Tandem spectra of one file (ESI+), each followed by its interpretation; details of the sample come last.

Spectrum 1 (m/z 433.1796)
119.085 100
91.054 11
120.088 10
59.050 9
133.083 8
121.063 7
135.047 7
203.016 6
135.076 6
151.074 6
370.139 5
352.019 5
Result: Fragments with one fitting formula: 119.085 C9H11+, 91.054 C7H7+. Retention time: 19.8 min.

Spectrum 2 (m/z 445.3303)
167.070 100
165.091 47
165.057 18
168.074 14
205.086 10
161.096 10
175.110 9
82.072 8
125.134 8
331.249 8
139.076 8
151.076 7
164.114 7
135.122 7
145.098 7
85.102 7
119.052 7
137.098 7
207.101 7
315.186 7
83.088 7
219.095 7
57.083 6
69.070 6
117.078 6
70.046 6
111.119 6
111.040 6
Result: Best ion formula, uncertain: C28H45O4+. (p = 0.86). Retention time: 19.8 min.
Fragment ions: 69.070 C5H9+; 85.102 C6H13+; 139.076 C8H11O2+; 161.096 C11H13O+; 165.091 C10H13O2+; 167.070 C9H11O3+; 205.086 C12H13O3+; 207.101 C12H15O3+

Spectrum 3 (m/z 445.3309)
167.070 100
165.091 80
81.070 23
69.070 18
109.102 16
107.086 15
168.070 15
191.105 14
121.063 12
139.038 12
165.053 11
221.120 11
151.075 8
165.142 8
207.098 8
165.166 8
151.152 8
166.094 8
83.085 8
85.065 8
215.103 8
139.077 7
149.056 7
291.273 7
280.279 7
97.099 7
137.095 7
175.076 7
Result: Best ion formula, uncertain: C28H45O4+. (p = 0.59). Retention time: 19.8 min.
Fragment ions: 69.070 C5H9+; 81.070 C6H9+; 83.085 C6H11+; 85.065 C5H9O+; 107.086 C8H11+; 109.102 C8H13+; 139.038 C7H7O3+; 151.075 C9H11O2+; 165.091 C10H13O2+; 167.070 C9H11O3+

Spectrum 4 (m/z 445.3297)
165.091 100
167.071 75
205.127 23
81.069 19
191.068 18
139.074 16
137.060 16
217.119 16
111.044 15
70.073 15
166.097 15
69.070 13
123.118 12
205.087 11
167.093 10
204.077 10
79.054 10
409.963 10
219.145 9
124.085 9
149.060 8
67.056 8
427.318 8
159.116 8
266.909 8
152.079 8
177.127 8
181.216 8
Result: Ion formula C28H45O4+; adduct and structure open. Retention time: 19.8 min.

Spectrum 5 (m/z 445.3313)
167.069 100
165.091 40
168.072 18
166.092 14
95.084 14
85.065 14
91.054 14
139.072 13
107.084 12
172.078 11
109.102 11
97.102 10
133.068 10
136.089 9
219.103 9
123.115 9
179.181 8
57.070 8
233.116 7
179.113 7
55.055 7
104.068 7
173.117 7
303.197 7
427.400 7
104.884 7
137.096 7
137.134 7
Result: Ion formula C28H45O4+; adduct and structure open. A better scan would help confirm this. (p = 0.91). Retention time: 19.8 min.
Fragment ions: 55.055 C4H7+; 57.070 C4H9+; 85.065 C5H9O+; 91.054 C7H7+; 97.102 C7H13+; 137.096 C9H13O+; 165.091 C10H13O2+; 167.069 C9H11O3+; 173.117 C9H17O3+; 233.116 C14H17O3+

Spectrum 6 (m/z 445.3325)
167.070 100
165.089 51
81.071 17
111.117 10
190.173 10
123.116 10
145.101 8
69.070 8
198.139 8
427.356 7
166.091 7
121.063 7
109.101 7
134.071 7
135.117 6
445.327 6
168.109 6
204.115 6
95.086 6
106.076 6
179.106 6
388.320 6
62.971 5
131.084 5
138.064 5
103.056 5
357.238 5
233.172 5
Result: Fragments with one fitting formula: 145.101 C11H13+, 135.117 C10H15+, 134.071 C7H8N3+, 111.117 C8H15+, 109.101 C8H13+, 95.086 C7H11+, 69.070 C5H9+. Retention time: 19.9 min.

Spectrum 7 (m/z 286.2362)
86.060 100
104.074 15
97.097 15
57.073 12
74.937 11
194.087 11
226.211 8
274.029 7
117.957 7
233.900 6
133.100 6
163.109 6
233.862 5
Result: [M+H]+ of C16H31NO3; a weak lead is GABA-C12:0, CCCCCCCCCCCC(=O)NCCCC(=O)O or something close to it. (p = 0.51). Retention time: 19.9 min.
Candidates for C16H31NO3 [M+H]+, with the chance of each: GABA-C12:0, CCCCCCCCCCCC(=O)NCCCC(=O)O (0.13); none of these (0.87)
Fragment ions: 86.060 C4H8NO+; 133.100 C10H13+

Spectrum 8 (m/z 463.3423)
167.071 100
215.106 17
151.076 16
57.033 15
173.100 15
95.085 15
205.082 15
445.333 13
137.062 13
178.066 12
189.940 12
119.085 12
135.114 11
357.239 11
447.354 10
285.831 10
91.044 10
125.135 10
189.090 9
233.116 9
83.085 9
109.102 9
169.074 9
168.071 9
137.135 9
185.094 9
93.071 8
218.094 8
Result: Ion formula C28H47O5+; adduct and structure open. A better scan would help confirm this. (p = 0.93). Retention time: 19.9 min.
Fragment ions: 57.033 C3H5O+; 83.085 C6H11+; 95.085 C7H11+; 119.085 C9H11+; 167.071 C9H11O3+; 189.090 C12H13O2+; 215.106 C14H15O2+; 233.116 C14H17O3+

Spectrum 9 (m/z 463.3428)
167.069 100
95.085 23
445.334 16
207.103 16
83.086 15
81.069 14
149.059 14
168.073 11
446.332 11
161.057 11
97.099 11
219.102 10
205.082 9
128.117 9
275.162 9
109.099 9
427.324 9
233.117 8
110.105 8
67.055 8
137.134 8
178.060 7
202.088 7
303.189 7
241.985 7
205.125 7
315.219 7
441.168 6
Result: C28H47O5+; most likely C28H46O5 as [M+H]+. No structure assigned. A better scan would help confirm this. (p = 0.73). Retention time: 20.0 min.
Fragment ions: 81.069 C6H9+; 83.086 C6H11+; 95.085 C7H11+; 149.059 C9H9O2+; 167.069 C9H11O3+; 219.102 C13H15O3+; 233.117 C14H17O3+

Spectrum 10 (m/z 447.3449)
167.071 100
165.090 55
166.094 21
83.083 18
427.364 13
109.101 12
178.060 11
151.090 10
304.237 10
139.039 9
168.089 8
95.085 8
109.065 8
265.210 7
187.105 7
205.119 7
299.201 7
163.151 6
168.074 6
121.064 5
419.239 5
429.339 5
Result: Best ion formula, uncertain: C28H47O4+. (p = 0.56). Retention time: 20.0 min.
Fragment ions: 95.085 C7H11+; 109.065 C7H9O+; 109.101 C8H13+; 121.064 C8H9O+; 139.039 C7H7O3+; 165.090 C10H13O2+; 167.071 C9H11O3+

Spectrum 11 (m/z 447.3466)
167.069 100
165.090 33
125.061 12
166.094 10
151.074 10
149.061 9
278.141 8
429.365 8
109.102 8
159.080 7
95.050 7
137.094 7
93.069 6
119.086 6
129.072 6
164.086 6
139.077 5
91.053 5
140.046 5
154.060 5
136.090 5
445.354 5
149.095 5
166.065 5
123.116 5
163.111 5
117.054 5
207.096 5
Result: Best ion formula, uncertain: C28H47O4+. A better scan would help confirm this. (p = 0.88). Retention time: 20.0 min.
Fragment ions: 91.053 C7H7+; 93.069 C7H9+; 117.054 C5H9O3+; 119.086 C9H11+; 123.116 C9H15+; 149.095 C10H13O+; 159.080 C11H11O+; 163.111 C11H15O+; 165.090 C10H13O2+; 167.069 C9H11O3+

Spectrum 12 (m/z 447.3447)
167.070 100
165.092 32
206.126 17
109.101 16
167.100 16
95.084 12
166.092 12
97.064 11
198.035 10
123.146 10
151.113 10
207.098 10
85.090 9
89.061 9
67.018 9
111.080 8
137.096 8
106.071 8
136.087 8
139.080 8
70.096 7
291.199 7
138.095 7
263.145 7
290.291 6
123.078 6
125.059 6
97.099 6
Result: Best ion formula, uncertain: C28H47O4+. A better scan would help confirm this. (p = 0.88). Retention time: 20.0 min.
Fragment ions: 67.018 C4H3O+; 97.064 C6H9O+; 109.101 C8H13+; 111.080 C7H11O+; 125.059 C7H9O2+; 137.096 C9H13O+; 165.092 C10H13O2+; 167.070 C9H11O3+

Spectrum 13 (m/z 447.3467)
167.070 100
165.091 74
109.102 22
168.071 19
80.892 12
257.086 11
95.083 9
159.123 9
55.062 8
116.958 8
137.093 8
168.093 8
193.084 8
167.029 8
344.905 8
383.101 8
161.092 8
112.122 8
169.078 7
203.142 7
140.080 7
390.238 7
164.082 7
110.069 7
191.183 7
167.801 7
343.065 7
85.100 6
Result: Best ion formula, uncertain: C28H47O4+. A better scan would help confirm this. (p = 0.88). Retention time: 20.0 min.
Fragment ions: 85.100 C6H13+; 109.102 C8H13+; 165.091 C10H13O2+; 167.070 C9H11O3+; 203.142 C14H19O+

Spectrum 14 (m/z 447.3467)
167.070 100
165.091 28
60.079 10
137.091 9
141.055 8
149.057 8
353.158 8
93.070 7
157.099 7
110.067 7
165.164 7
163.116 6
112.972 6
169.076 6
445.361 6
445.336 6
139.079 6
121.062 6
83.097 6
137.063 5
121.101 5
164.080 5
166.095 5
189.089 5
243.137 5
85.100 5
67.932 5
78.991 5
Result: Best ion formula, uncertain: C28H47O4+. A better scan would help confirm this. (p = 0.88). Retention time: 20.0 min.
Fragment ions: 93.070 C7H9+; 121.101 C9H13+; 141.055 C7H9O3+; 165.091 C10H13O2+; 165.164 C12H21+; 167.070 C9H11O3+; 243.137 C16H19O2+

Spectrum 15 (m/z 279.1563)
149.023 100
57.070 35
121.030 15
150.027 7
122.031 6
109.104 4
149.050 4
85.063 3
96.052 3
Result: Best ion formula, uncertain: C14H24NaO4+. A better scan would help confirm this. Retention time: 20.4 min.

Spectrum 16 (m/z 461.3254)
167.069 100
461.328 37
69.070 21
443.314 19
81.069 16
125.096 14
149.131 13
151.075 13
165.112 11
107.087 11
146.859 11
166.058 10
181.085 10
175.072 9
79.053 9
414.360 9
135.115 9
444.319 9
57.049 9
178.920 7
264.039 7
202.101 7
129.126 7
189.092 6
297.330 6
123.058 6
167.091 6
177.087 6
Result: Best ion formula, uncertain: C28H45O5+. (p = 0.88). Retention time: 20.5 min.
Fragment ions: 69.070 C5H9+; 79.053 C6H7+; 81.069 C6H9+; 125.096 C8H13O+; 151.075 C9H11O2+; 165.112 C7H17O4+; 167.069 C9H11O3+; 167.091 C6H15O5+; 181.085 C10H13O3+; 443.314 C28H43O4+ loss of H2O; 461.328 C28H45O5+ (precursor)

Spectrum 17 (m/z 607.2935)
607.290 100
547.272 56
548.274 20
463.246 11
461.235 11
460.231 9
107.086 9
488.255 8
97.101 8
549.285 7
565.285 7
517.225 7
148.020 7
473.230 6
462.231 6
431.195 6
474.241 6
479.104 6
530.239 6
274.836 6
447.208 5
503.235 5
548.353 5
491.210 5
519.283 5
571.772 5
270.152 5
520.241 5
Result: Precursor loses C2H2O to 565.285, C2H4O2 to 547.272. Fragments with one fitting formula: 97.101 C7H13+. Retention time: 20.5 min.

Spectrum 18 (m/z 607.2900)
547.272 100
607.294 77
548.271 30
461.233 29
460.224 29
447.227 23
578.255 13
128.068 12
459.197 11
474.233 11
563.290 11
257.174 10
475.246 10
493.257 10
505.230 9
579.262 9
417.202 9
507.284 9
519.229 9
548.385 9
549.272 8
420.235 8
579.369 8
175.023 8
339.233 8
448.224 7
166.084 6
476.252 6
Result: Best ion formula, uncertain: C36H39N4O5+. Retention time: 20.6 min.

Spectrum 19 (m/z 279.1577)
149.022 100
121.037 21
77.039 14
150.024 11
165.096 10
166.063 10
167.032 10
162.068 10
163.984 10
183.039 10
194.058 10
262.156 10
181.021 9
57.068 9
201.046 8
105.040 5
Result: C16H23O4+; most likely C16H22O4 as [M+H]+. No structure assigned. Retention time: 20.6 min.

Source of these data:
Mass spectrometer: Bruker Daltonics maXis series
Preparation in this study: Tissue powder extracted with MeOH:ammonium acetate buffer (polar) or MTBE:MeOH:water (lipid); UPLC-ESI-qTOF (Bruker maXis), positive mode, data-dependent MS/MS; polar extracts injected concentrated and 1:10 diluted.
Method: concentrated injection, positive mode
Run type: pooled QC
Dataset: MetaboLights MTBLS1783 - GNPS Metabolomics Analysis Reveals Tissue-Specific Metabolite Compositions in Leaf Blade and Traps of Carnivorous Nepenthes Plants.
